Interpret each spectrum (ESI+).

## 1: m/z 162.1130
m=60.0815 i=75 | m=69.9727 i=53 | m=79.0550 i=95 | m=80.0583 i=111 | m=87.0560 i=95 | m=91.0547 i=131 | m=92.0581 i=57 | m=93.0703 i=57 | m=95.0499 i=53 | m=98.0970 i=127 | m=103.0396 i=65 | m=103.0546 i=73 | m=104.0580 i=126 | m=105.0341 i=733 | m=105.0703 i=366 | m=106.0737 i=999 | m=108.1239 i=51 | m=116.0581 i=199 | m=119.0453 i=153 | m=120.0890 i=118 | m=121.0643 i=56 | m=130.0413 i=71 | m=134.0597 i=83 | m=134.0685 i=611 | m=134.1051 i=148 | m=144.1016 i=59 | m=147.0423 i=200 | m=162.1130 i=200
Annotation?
The ion is C7H16NO3+. This scan alone may not settle the call. Much of the strong signal is not assigned to this ion. Retention 4.6 min.

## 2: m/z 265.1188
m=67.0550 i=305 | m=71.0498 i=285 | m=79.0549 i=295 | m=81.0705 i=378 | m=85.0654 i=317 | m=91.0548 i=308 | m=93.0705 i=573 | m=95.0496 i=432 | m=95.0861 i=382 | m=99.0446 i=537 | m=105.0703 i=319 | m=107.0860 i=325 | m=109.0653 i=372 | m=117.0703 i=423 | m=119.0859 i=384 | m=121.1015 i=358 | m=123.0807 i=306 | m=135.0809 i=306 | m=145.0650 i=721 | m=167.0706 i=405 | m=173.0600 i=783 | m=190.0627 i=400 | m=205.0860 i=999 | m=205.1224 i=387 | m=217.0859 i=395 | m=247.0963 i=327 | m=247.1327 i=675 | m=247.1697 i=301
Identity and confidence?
Tentative composition C13H17N2O4+. (p = 0.60). Retention 4.6 min.
Assigned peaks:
- m/z 205.0860 C12H13O3+ (loss of CH4N2O)
- m/z 190.0627 C11H10O3+•
- m/z 173.0600 C11H9O2+ (loss of C2H8N2O2)
- m/z 167.0706 C9H11O3+ (loss of C4H6N2O)
- m/z 145.0650 C10H9O+
- m/z 135.0809 C9H11O+
- m/z 123.0807 C8H11O+
- m/z 121.1015 C9H13+
- m/z 119.0859 C9H11+
- m/z 117.0703 C9H9+
- m/z 109.0653 C7H9O+
- m/z 107.0860 C8H11+
- m/z 105.0703 C8H9+
- m/z 99.0446 C5H7O2+
- m/z 95.0861 C7H11+
- m/z 95.0496 C6H7O+
- m/z 93.0705 C7H9+
- m/z 91.0548 C7H7+
- m/z 85.0654 C5H9O+
- m/z 81.0705 C6H9+
- m/z 79.0549 C6H7+
- m/z 71.0498 C4H7O+
- m/z 67.0550 C5H7+

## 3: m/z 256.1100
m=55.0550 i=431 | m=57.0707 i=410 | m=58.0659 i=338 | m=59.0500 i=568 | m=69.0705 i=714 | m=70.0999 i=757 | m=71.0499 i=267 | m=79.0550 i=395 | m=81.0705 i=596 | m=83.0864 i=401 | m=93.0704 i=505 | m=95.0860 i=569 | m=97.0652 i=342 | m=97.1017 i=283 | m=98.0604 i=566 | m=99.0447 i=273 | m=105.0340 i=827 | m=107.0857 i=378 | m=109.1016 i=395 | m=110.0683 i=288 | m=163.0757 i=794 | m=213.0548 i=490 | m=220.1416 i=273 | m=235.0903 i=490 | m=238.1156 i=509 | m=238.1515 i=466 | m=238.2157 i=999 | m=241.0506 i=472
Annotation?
Tentative composition C13H19ClNO2+. This scan alone may not settle the call. (p = 0.78). Retention 4.6 min.
Assigned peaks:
- m/z 213.0548 C10H12ClNO2+•
- m/z 163.0757 C10H11O2+ (loss of C3H8ClN)
- m/z 109.1016 C8H13+
- m/z 107.0857 C8H11+
- m/z 105.0340 C7H5O+
- m/z 99.0447 C5H7O2+
- m/z 98.0604 C5H8NO+
- m/z 97.1017 C7H13+
- m/z 97.0652 C6H9O+
- m/z 95.0860 C7H11+
- m/z 93.0704 C7H9+
- m/z 83.0864 C6H11+
- m/z 81.0705 C6H9+
- m/z 79.0550 C6H7+
- m/z 71.0499 C4H7O+
- m/z 69.0705 C5H9+
- m/z 59.0500 C3H7O+
- m/z 58.0659 C3H8N+
- m/z 57.0707 C4H9+
- m/z 55.0550 C4H7+

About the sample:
Source given for the study: chemicals
Acquired on: Q Exactive Plus
Run details: dose: 50 uM; setting: Glass surface; material: phenylacetyl L-glutamine; time: 10080 min
Data set: Swabbing Project Massive Documents data
Tags: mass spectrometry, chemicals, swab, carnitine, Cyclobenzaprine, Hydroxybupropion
